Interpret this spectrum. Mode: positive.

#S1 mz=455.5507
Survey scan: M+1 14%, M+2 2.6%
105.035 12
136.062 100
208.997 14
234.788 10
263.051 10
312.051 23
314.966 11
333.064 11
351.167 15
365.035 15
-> Reads as multiply charged ion. This ion alone may not settle the call. RT = 381 s CE 15.

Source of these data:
MS platform: Waters SYNAPT G2-S
